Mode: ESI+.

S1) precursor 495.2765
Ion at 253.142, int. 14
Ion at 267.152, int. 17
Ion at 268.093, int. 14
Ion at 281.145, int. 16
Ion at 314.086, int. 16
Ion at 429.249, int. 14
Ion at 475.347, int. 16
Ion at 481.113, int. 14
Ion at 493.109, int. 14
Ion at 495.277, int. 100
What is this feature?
Tentative composition C21H44NaO11+. This ion alone may not settle the call. tR 180 s.

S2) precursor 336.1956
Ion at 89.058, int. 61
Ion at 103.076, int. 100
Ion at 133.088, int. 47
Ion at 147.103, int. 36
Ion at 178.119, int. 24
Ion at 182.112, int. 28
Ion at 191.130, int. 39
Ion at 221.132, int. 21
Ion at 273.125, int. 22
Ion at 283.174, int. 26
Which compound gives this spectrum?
Small ions: 89.058 C4H9O2+. No formula scored well. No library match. tR 196 s.

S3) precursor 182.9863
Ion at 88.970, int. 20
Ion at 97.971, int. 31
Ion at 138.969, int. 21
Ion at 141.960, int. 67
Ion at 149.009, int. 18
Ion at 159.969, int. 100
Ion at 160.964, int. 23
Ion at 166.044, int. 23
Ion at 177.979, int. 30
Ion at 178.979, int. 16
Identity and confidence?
Likely inorganic or metal-containing ion. tR 115 s.

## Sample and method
Organism: Homo sapiens
Instrument: maXis
Material: skin swab, upper back
Time: Week 7
Method: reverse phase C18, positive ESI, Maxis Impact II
Clinical group: healthy
Project: Lululemon clothes study
